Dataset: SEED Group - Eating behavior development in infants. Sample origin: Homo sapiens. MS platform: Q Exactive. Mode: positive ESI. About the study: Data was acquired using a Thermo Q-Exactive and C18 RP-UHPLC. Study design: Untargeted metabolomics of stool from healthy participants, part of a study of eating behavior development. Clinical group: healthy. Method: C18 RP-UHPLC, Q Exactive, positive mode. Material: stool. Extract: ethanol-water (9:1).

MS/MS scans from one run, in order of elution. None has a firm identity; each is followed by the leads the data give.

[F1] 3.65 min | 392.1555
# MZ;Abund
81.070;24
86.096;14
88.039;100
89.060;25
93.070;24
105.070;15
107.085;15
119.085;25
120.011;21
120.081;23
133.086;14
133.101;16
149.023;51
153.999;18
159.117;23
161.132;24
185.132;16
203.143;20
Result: Small ions: 161.132 C12H17+, 159.117 C12H15+, 120.081 C8H10N+, 119.085 C9H11+, 107.085 C8H11+, 105.070 C8H9+, 93.070 C7H9+, 89.060 C4H9O2+, 88.039 C3H6NO2+, 86.096 C5H12N+, 81.070 C6H9+. Tentative formulas, best first: C17H30NO5S2+, score 0.12.

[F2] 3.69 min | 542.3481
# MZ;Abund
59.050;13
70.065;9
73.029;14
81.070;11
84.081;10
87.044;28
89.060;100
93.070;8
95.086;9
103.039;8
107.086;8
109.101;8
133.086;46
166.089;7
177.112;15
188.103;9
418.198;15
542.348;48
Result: Small ions: 109.101 C8H13+, 107.086 C8H11+, 103.039 C4H7O3+, 95.086 C7H11+, 93.070 C7H9+, 89.060 C4H9O2+, 87.044 C4H7O2+, 84.081 C5H10N+, 81.070 C6H9+, 73.029 C3H5O2+, 70.065 C4H8N+, 59.050 C3H7O+. Tentative formulas, best first: C29H52NO6S+, score 0.12.

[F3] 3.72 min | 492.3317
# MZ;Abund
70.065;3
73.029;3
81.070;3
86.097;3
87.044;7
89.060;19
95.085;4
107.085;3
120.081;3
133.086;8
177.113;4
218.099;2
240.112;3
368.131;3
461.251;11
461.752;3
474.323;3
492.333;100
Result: Ion formula probably C28H46NO6+. (p = 0.83).
Annotated peaks: 70.065 C4H8N+; 73.029 C3H5O2+; 81.070 C6H9+; 86.097 C5H12N+; 87.044 C4H7O2+; 95.085 C7H11+; 107.085 C8H11+; 120.081 C8H10N+; 474.323 C28H44NO5+ loss of H2O; 492.333 precursor

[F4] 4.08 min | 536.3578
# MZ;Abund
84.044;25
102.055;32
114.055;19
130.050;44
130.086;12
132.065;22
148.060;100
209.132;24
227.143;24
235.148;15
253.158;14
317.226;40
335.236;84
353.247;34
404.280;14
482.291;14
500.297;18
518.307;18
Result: Ion formula probably C30H50NO7+. (p = 0.57).
Annotated peaks: 84.044 C4H6NO+; 102.055 C4H8NO2+; 114.055 C5H8NO2+; 130.050 C5H8NO3+; 130.086 C6H12NO2+; 132.065 C5H10NO3+; 148.060 C5H10NO4+; 209.132 C16H17+; 227.143 C16H19O+; 235.148 C18H19+; 253.158 C18H21O+; 404.280 C24H38NO4+

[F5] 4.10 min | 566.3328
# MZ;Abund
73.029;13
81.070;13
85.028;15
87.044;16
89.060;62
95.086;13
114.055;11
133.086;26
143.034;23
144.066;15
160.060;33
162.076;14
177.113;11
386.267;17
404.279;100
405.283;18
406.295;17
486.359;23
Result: Ion formula probably C30H48NO9+. (p = 0.70).
Annotated peaks: 73.029 C3H5O2+; 81.070 C6H9+; 85.028 C4H5O2+; 87.044 C4H7O2+; 89.060 C4H9O2+; 95.086 C7H11+; 114.055 C5H8NO2+; 143.034 C6H7O4+; 144.066 C6H10NO3+; 160.060 C6H10NO4+; 162.076 C6H12NO4+; 177.113 C8H17O4+; 386.267 C24H36NO3+; 404.279 C24H38NO4+; 406.295 C24H40NO4+

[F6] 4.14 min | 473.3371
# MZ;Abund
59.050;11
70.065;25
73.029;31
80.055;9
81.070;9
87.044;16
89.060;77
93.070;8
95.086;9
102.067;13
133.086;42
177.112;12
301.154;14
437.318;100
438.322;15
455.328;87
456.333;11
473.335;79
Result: Ion formula probably C28H45N2O4+. (p = 0.75).
Annotated peaks: 59.050 C3H7O+; 70.065 C4H8N+; 73.029 C3H5O2+; 81.070 C6H9+; 87.044 C4H7O2+; 93.070 C7H9+; 95.086 C7H11+; 301.154 C17H21N2O3+; 437.318 C28H41N2O2+ loss of 2 H2O; 455.328 C28H43N2O3+ loss of H2O; 473.335 precursor

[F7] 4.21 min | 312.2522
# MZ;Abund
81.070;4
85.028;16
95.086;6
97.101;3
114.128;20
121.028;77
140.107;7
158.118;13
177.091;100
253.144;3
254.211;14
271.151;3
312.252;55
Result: Small ions: 158.118 C8H16NO2+, 140.107 C8H14NO+, 114.128 C7H16N+, 95.086 C7H11+, 85.028 C4H5O2+.

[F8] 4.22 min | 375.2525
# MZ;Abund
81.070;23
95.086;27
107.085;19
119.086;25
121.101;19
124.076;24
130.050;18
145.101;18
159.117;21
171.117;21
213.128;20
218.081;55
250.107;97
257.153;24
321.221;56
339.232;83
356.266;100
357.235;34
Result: The ion is C23H35O4+. (p = 0.91).
Annotated peaks: 81.070 C6H9+; 95.086 C7H11+; 107.085 C8H11+; 119.086 C9H11+; 121.101 C9H13+; 145.101 C11H13+; 159.117 C12H15+; 171.117 C13H15+; 213.128 C15H17O+; 257.153 C17H21O2+; 321.221 C23H29O+ loss of 3 H2O; 339.232 C23H31O2+ loss of 2 H2O

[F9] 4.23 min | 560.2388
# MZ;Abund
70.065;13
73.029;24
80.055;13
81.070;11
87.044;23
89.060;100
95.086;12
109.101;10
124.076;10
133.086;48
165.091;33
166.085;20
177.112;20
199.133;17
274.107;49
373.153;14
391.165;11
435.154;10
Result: Small ions: 124.076 C7H10NO+, 109.101 C8H13+, 95.086 C7H11+, 89.060 C4H9O2+, 87.044 C4H7O2+, 81.070 C6H9+, 73.029 C3H5O2+, 70.065 C4H8N+. Tentative formulas, best first: C31H34N3O7+, score 0.16.

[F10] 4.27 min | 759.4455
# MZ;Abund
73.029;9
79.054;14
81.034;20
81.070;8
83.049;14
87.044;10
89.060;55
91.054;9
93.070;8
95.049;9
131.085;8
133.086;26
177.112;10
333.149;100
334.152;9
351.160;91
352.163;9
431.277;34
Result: Small ions: 131.085 C10H11+, 95.049 C6H7O+, 93.070 C7H9+, 91.054 C7H7+, 89.060 C4H9O2+, 87.044 C4H7O2+, 83.049 C5H7O+, 81.070 C6H9+, 81.034 C5H5O+, 79.054 C6H7+, 73.029 C3H5O2+.

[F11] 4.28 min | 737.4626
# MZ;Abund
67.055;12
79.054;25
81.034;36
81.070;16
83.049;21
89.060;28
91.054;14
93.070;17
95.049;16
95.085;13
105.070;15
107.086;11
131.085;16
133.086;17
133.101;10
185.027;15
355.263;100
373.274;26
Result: Tentative formulas, best first: C44H65O9+, score 0.54. Top candidate: [M+H]+ of C44H64O9. If C44H65O9+: fragments: 373.274 C24H37O3+, 355.263 C24H35O2+, 131.085 C10H11+, 107.086 C8H11+, 105.070 C8H9+, 95.085 C7H11+, 95.049 C6H7O+, 93.070 C7H9+, 91.054 C7H7+, 83.049 C5H7O+, 81.070 C6H9+, 81.034 C5H5O+, 79.054 C6H7+, 67.055 C5H7+.

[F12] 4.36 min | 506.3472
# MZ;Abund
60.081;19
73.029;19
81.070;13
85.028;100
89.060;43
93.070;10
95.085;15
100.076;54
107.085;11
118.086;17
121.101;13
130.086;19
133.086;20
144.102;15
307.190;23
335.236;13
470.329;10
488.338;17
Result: The ion is C29H48NO6+. A better scan would help confirm this. (p = 0.92).
Annotated peaks: 60.081 C3H10N+; 73.029 C3H5O2+; 81.070 C6H9+; 85.028 C4H5O2+; 93.070 C7H9+; 95.085 C7H11+; 100.076 C5H10NO+; 107.085 C8H11+; 118.086 C5H12NO2+; 121.101 C9H13+; 130.086 C6H12NO2+; 144.102 C7H14NO2+; 307.190 C18H27O4+; 488.338 C29H46NO5+ loss of H2O

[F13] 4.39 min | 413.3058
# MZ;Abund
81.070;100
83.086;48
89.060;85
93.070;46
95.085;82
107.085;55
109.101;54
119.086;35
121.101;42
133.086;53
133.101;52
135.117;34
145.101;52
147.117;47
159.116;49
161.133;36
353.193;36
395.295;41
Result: Precursor loses H2O to 395.295. Small ions: 161.133 C12H17+, 159.116 C12H15+, 147.117 C11H15+, 145.101 C11H13+, 135.117 C10H15+, 121.101 C9H13+, 119.086 C9H11+, 109.101 C8H13+, 107.085 C8H11+, 95.085 C7H11+, 93.070 C7H9+, 89.060 C4H9O2+, 83.086 C6H11+, 81.070 C6H9+. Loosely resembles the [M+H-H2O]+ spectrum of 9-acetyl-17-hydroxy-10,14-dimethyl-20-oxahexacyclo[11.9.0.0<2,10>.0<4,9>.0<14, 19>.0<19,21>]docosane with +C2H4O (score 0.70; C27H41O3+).

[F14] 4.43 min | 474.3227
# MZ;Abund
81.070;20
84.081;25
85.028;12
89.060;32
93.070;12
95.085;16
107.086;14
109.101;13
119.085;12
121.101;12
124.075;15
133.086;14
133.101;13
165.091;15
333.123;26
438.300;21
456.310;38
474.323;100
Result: Small ions: 124.075 C7H10NO+, 121.101 C9H13+, 119.085 C9H11+, 109.101 C8H13+, 107.086 C8H11+, 95.085 C7H11+, 93.070 C7H9+, 89.060 C4H9O2+, 85.028 C4H5O2+, 84.081 C5H10N+, 81.070 C6H9+.

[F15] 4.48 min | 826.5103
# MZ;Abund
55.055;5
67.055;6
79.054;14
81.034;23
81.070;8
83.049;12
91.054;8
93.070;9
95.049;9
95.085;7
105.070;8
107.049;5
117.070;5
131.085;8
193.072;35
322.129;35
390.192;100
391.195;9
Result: Small ions: 131.085 C10H11+, 117.070 C9H9+, 105.070 C8H9+, 95.085 C7H11+, 95.049 C6H7O+, 93.070 C7H9+, 91.054 C7H7+, 83.049 C5H7O+, 81.070 C6H9+, 81.034 C5H5O+, 79.054 C6H7+, 67.055 C5H7+.

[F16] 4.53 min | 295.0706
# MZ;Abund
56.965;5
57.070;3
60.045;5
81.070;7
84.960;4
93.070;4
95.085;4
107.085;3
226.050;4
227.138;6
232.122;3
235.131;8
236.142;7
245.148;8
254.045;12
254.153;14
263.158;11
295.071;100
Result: Small ions: 93.070 C7H9+, 81.070 C6H9+, 60.045 C2H6NO+, 57.070 C4H9+.

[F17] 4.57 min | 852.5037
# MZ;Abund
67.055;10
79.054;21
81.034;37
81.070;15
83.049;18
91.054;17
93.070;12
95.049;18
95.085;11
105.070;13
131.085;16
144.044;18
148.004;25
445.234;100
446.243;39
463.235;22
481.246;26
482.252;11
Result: Small ions: 131.085 C10H11+, 105.070 C8H9+, 95.085 C7H11+, 95.049 C6H7O+, 93.070 C7H9+, 91.054 C7H7+, 83.049 C5H7O+, 81.070 C6H9+, 81.034 C5H5O+, 79.054 C6H7+, 67.055 C5H7+.

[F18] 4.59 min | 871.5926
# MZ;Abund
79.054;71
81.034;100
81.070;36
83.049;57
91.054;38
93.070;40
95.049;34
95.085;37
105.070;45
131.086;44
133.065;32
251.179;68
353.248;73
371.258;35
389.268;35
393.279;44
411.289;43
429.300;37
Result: Small ions: 131.086 C10H11+, 105.070 C8H9+, 95.085 C7H11+, 95.049 C6H7O+, 93.070 C7H9+, 91.054 C7H7+, 83.049 C5H7O+, 81.070 C6H9+, 81.034 C5H5O+, 79.054 C6H7+.

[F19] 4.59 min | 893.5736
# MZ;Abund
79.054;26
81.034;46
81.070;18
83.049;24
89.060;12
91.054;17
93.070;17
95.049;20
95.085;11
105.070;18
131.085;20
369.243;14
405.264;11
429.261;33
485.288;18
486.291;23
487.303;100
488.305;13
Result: Small ions: 131.085 C10H11+, 105.070 C8H9+, 95.085 C7H11+, 95.049 C6H7O+, 93.070 C7H9+, 91.054 C7H7+, 89.060 C4H9O2+, 83.049 C5H7O+, 81.070 C6H9+, 81.034 C5H5O+, 79.054 C6H7+.

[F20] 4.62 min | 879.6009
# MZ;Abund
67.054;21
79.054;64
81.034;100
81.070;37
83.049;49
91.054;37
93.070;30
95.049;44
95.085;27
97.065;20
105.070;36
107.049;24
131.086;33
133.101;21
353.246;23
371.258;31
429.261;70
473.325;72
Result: Small ions: 131.086 C10H11+, 107.049 C7H7O+, 105.070 C8H9+, 97.065 C6H9O+, 95.085 C7H11+, 95.049 C6H7O+, 93.070 C7H9+, 91.054 C7H7+, 83.049 C5H7O+, 81.070 C6H9+, 81.034 C5H5O+, 79.054 C6H7+, 67.054 C5H7+.

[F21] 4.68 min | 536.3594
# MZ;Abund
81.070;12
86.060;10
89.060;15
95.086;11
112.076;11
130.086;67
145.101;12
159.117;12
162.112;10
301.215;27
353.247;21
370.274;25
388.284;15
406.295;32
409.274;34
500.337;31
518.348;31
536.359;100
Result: Ion formula probably C30H50NO7+. A better scan would help confirm this. (p = 0.65).
Structure candidates for C30H51NO8 [M+H-H2O]+, most likely first: 0.10 CC(CCC(=O)O)C1CCC2C3C(O)CC4CC(NC(C=O)C(O)C(O)C(O)CO)CCC4(C)C3CCC12C; 0.90 something else
Annotated peaks: 81.070 C6H9+; 86.060 C4H8NO+; 95.086 C7H11+; 112.076 C6H10NO+; 130.086 C6H12NO2+; 145.101 C11H13+; 159.117 C12H15+; 162.112 C7H16NO3+; 301.215 C20H29O2+; 370.274 C24H36NO2+; 388.284 C24H38NO3+; 406.295 C24H40NO4+; 409.274 C27H37O3+; 500.337 C30H46NO5+ loss of 2 H2O; 518.348 C30H48NO6+ loss of H2O; 536.359 precursor

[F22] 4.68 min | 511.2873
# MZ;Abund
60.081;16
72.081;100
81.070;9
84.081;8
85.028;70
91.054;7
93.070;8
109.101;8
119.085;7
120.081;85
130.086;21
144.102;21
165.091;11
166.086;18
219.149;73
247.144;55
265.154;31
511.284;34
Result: Tentatively Bilaid A, CC(C)C(NC(=O)C(N)Cc1ccccc1)C(=O)NC(C(=O)NC(Cc1ccccc1)C(=O)O)C(C)C or a related isomer (C28H38N4O5, [M+H]+). (p = 0.68).
Structure candidates for C28H38N4O5 [M+H]+, most likely first: 0.68 Bilaid A, CC(C)C(NC(=O)C(N)Cc1ccccc1)C(=O)NC(C(=O)NC(Cc1ccccc1)C(=O)O)C(C)C; 0.32 something else
Annotated peaks: 60.081 C3H10N+; 72.081 C4H10N+; 81.070 C6H9+; 84.081 C5H10N+; 85.028 C4H5O2+; 91.054 C7H7+; 93.070 C7H9+; 109.101 C8H13+; 119.085 C9H11+; 120.081 C8H10N+; 130.086 C6H12NO2+; 144.102 C7H14NO2+; 165.091 C10H13O2+; 166.086 C9H12NO2+; 219.149 C13H19N2O+; 247.144 C14H19N2O2+; 265.154 C14H21N2O3+

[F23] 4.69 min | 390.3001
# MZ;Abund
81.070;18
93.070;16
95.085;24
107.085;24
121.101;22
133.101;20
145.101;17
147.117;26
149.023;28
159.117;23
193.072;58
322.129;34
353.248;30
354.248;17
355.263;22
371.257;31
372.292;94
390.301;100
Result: The ion is C24H40NO3+. Class: Steroids and steroid derivatives. (p = 1.00).
Annotated peaks: 81.070 C6H9+; 93.070 C7H9+; 95.085 C7H11+; 107.085 C8H11+; 121.101 C9H13+; 145.101 C11H13+; 147.117 C11H15+; 149.023 C8H5O3+; 159.117 C12H15+; 355.263 C24H35O2+ loss of H2O + NH3; 390.301 precursor

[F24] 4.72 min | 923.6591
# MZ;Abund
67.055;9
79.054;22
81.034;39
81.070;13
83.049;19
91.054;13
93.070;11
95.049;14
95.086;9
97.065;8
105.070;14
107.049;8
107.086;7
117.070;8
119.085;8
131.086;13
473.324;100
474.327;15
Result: Small ions: 131.086 C10H11+, 119.085 C9H11+, 117.070 C9H9+, 107.086 C8H11+, 105.070 C8H9+, 97.065 C6H9O+, 95.086 C7H11+, 95.049 C6H7O+, 93.070 C7H9+, 91.054 C7H7+, 83.049 C5H7O+, 81.070 C6H9+, 81.034 C5H5O+, 79.054 C6H7+, 67.055 C5H7+.

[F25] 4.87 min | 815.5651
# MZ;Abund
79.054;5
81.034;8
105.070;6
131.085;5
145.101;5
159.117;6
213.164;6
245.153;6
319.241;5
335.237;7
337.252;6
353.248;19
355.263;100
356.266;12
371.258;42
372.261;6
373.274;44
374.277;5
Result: Small ions: 159.117 C12H15+, 145.101 C11H13+, 105.070 C8H9+, 81.034 C5H5O+, 79.054 C6H7+.
